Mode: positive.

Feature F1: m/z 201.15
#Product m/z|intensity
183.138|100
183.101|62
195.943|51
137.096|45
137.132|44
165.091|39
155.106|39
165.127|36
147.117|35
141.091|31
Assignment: Low-mass fragments fit 155.106 C9H15O2+, 147.117 C11H15+, 141.091 C8H13O2+, 137.132 C10H17+. No formula scored well. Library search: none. RT = 92 s

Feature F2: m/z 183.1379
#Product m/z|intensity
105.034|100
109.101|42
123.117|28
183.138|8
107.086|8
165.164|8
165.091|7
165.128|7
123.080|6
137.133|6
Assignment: Low-mass fragments fit 165.128 C11H17O+, 137.133 C10H17+, 123.117 C9H15+, 123.080 C8H11O+, 109.101 C8H13+, 107.086 C8H11+. No formula scored well. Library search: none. RT = 13 s

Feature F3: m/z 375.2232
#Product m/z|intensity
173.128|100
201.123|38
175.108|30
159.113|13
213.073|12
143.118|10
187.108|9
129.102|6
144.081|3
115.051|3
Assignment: Low-mass fragments fit 173.128 C8H17N2O2+, 159.113 C7H15N2O2+, 143.118 C7H15N2O+, 129.102 C6H13N2O+. No formula scored well. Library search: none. RT = 39 s

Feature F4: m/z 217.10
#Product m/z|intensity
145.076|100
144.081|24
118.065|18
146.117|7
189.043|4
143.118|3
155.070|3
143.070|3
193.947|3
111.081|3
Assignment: No formula scored well. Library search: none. RT = 57 s

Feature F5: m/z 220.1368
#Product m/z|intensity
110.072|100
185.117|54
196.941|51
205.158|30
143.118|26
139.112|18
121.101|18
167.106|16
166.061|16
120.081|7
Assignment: Low-mass fragments fit 143.118 C7H15N2O+. No formula scored well. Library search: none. RT = 123 s

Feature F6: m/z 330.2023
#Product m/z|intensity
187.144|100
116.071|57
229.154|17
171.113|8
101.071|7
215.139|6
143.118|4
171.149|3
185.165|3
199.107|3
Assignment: Low-mass fragments fit 116.071 C5H10NO2+, 101.071 C4H9N2O+. No formula scored well. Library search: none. RT = 35 s

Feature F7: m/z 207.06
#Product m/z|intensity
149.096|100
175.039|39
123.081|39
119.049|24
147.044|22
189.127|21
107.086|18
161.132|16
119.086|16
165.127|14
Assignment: Low-mass fragments fit 119.086 C9H11+, 107.086 C8H11+. No formula scored well. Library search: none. RT = 109 s

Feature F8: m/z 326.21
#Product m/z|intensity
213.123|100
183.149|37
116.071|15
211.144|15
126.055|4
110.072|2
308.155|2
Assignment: Low-mass fragments fit 116.071 C5H10NO2+. No formula scored well. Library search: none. RT = 46 s

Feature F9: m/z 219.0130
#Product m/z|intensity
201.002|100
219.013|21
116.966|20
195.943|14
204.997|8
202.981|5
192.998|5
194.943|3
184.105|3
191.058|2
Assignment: No formula scored well. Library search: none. RT = 102 s

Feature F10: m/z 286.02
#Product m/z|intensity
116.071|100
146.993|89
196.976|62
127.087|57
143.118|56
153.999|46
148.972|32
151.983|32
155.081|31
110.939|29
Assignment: No formula scored well. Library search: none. RT = 42 s

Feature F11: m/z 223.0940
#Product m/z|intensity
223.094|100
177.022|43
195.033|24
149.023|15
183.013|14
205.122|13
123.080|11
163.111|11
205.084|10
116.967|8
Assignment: No formula scored well. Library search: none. RT = 95 s

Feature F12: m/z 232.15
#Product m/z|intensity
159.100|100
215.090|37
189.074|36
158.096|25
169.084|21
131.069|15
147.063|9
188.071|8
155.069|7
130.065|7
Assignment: No formula scored well. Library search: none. RT = 74 s

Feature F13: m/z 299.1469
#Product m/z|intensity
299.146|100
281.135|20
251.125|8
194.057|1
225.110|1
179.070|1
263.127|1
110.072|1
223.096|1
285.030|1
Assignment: No formula scored well. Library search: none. RT = 41 s

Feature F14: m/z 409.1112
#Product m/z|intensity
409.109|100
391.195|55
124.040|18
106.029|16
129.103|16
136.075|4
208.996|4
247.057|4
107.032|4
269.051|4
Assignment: Low-mass fragments fit 129.103 C6H13N2O+, 124.040 C6H6NO2+. No formula scored well. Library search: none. RT = 122 s

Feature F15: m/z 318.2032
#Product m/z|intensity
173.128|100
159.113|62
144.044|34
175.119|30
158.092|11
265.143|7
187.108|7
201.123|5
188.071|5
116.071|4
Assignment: Low-mass fragments fit 173.128 C8H17N2O2+, 159.113 C7H15N2O2+, 158.092 C6H12N3O2+. No formula scored well. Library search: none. RT = 54 s

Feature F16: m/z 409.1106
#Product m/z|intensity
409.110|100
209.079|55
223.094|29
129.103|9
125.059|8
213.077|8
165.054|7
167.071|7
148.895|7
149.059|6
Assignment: Low-mass fragments fit 167.071 C9H11O3+, 129.103 C6H13N2O+. No formula scored well. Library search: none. RT = 66 s

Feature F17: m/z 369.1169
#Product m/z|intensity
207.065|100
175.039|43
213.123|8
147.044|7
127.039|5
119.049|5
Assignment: No formula scored well. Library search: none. RT = 52 s

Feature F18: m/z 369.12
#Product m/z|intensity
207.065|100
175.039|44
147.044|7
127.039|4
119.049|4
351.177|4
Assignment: No formula scored well. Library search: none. RT = 120 s

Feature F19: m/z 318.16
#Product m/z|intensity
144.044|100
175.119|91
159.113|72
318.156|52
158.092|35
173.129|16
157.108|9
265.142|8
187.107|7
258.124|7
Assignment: Low-mass fragments fit 173.129 C8H17N2O2+, 159.113 C7H15N2O2+, 158.092 C6H12N3O2+, 157.108 C6H13N4O+. No formula scored well. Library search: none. RT = 61 s

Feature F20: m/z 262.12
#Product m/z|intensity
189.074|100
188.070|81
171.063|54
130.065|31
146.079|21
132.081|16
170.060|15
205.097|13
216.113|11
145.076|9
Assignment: Low-mass fragments fit 145.076 C9H9N2+, 132.081 C9H10N+, 130.065 C9H8N+. No formula scored well. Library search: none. RT = 49 s

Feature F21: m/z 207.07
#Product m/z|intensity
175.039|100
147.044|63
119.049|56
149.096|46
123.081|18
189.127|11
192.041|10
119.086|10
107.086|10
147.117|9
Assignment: Low-mass fragments fit 119.086 C9H11+. No formula scored well. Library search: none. RT = 66 s

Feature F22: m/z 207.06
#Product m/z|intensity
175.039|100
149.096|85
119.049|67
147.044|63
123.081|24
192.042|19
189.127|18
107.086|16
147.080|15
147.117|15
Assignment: Low-mass fragments fit 107.086 C8H11+. No formula scored well. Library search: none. RT = 79 s

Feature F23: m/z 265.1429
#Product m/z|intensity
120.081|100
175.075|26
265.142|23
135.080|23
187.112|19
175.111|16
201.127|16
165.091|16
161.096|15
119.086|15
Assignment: Low-mass fragments fit 135.080 C9H11O+, 120.081 C8H10N+, 119.086 C9H11+. No formula scored well. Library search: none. RT = 44 s

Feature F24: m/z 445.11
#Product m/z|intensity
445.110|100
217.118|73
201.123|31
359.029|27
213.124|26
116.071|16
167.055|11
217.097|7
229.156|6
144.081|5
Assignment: Low-mass fragments fit 144.081 C10H10N+, 116.071 C5H10NO2+. No formula scored well. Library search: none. RT = 43 s

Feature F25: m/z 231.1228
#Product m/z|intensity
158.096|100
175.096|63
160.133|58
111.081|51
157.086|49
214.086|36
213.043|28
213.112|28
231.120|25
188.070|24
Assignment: Low-mass fragments fit 158.096 C11H12N+, 157.086 C8H13O3+, 111.081 C7H11O+. No formula scored well. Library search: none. RT = 108 s

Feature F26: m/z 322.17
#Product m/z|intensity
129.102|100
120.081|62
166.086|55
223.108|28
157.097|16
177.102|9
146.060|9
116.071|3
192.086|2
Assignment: Low-mass fragments fit 129.102 C6H13N2O+, 120.081 C8H10N+. No formula scored well. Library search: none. RT = 115 s

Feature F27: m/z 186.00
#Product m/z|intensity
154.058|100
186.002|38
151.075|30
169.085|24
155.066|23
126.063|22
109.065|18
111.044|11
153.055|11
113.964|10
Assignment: No formula scored well. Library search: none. RT = 53 s

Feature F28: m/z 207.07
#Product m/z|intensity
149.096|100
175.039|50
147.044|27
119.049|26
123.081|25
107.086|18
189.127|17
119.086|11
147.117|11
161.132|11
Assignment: Low-mass fragments fit 119.086 C9H11+. No formula scored well. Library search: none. RT = 103 s

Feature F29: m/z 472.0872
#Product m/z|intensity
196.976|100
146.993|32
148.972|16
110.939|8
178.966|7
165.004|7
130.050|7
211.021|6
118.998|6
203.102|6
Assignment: Low-mass fragments fit 130.050 C5H8NO3+. No formula scored well. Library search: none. RT = 116 s

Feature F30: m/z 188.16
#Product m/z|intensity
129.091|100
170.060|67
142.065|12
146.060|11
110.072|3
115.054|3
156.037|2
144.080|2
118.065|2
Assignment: No formula scored well. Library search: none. RT = 36 s

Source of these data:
Listed for the study as a whole: Homo sapiens, Felis catus
Mass spectrometer: qExactive
Study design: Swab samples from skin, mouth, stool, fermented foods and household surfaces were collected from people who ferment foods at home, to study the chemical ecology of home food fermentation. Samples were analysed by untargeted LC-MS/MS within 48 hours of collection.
Extract: 70% methanol swab extract
Method: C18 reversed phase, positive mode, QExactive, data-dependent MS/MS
Title: Fermentation Festival Samples GNPS
